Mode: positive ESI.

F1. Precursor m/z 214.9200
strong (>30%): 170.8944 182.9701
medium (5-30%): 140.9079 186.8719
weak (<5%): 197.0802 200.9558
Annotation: Reads as inorganic or metal-containing ion. A better scan would help confirm this. Retention 1.6 min.

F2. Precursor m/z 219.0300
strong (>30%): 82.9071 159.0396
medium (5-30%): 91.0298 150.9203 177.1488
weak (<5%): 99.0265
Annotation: Reads as inorganic or metal-containing ion. A better scan would help confirm this. Retention 1.8 min.

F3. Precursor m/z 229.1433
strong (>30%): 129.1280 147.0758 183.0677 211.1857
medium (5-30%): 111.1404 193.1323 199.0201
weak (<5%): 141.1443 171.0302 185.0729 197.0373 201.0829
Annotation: Best ion formula, uncertain: C12H21O4+. A better scan would help confirm this. Much of the strong signal is not assigned to this ion. Retention 1.5 min.

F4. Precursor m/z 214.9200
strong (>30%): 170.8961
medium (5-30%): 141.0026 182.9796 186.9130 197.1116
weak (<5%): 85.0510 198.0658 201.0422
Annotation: Reads as inorganic or metal-containing ion. Retention 1.6 min.

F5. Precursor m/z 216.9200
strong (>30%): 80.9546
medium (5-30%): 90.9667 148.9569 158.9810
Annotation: Reads as inorganic or metal-containing ion. Retention 1.8 min.

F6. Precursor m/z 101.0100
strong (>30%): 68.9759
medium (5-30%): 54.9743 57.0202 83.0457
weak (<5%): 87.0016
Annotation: Reads as inorganic or metal-containing ion. A better scan would help confirm this. Retention 1.5 min.

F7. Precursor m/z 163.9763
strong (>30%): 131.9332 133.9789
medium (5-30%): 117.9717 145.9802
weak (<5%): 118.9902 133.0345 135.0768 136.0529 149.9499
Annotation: Reads as inorganic or metal-containing ion. A better scan would help confirm this. Retention 1.5 min.

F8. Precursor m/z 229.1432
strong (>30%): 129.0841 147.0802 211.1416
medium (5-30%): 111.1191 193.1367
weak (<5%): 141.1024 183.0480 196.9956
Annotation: Ion C12H21O4+, likely [M+H]+ of C12H20O4; structure open. Much of the strong signal is not assigned to this ion. Retention 1.5 min.

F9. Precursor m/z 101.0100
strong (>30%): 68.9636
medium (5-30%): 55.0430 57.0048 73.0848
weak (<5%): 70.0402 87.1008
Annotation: Reads as inorganic or metal-containing ion. Retention 1.6 min.

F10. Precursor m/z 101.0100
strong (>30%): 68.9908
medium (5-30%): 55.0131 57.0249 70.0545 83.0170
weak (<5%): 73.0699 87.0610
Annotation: Reads as inorganic or metal-containing ion. A better scan would help confirm this. Retention 1.6 min.

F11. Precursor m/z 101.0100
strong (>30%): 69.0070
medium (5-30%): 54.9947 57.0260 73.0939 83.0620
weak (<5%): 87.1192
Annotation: Reads as inorganic or metal-containing ion. A better scan would help confirm this. Retention 1.5 min.

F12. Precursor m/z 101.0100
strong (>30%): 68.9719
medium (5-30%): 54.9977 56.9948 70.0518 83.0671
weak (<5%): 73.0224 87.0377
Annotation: Reads as inorganic or metal-containing ion. A better scan would help confirm this. Retention 1.7 min.

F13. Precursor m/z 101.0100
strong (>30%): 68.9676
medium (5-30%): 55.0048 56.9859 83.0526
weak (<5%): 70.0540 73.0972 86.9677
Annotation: Reads as inorganic or metal-containing ion. A better scan would help confirm this. Retention 1.5 min.

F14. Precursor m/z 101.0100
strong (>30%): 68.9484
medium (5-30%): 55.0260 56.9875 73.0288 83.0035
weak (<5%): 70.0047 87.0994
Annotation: Reads as inorganic or metal-containing ion. A better scan would help confirm this. Retention 1.6 min.

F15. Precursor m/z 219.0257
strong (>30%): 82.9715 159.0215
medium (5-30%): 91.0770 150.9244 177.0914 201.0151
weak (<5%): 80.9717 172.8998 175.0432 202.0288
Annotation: Reads as inorganic or metal-containing ion. A better scan would help confirm this. Retention 1.8 min.

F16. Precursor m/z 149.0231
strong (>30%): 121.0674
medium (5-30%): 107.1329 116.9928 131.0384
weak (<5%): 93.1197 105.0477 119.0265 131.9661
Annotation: Best ion formula, uncertain: C8H5O3+. A better scan would help confirm this. Much of the strong signal is not assigned to this ion. Retention 1.5 min.

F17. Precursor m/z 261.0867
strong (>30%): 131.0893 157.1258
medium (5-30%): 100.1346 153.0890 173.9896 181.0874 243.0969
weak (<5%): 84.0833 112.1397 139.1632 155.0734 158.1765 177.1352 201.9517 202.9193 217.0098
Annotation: The ion is C8H18N2NaO4S+. A better scan would help confirm this. Much of the strong signal is not assigned to this ion. Retention 1.8 min.

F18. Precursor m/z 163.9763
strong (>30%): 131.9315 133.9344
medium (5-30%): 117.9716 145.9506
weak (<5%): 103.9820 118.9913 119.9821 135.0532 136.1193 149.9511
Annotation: Reads as inorganic or metal-containing ion. A better scan would help confirm this. Retention 1.5 min.

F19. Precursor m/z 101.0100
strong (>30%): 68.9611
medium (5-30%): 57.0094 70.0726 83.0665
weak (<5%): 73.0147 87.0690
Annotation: Reads as inorganic or metal-containing ion. A better scan would help confirm this. Retention 1.7 min.

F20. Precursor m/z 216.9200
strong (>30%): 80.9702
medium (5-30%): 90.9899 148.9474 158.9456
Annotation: Reads as inorganic or metal-containing ion. A better scan would help confirm this. Retention 1.8 min.

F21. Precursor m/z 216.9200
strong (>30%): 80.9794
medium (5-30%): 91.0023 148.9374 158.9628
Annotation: Reads as inorganic or metal-containing ion. A better scan would help confirm this. Retention 1.7 min.

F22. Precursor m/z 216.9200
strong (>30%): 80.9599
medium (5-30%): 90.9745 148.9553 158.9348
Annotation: Reads as inorganic or metal-containing ion. Retention 1.8 min.

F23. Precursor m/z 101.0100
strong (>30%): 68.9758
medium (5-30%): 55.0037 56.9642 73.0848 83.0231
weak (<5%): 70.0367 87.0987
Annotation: Reads as inorganic or metal-containing ion. Retention 1.6 min.

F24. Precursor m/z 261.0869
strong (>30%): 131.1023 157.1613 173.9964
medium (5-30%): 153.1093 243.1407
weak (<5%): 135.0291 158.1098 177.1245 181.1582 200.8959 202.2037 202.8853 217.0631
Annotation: The ion is C8H18N2NaO4S+. A better scan would help confirm this. Much of the strong signal is not assigned to this ion. Retention 1.8 min.

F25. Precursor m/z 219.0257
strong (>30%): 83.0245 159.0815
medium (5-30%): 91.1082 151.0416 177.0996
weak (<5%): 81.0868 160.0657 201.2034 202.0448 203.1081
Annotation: Reads as inorganic or metal-containing ion. A better scan would help confirm this. Retention 1.8 min.

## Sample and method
Sample origin: Homo sapiens
Instrument: LTQ Orbitrap Velos (Thermo Scientific)
Material: maternal plasma
Data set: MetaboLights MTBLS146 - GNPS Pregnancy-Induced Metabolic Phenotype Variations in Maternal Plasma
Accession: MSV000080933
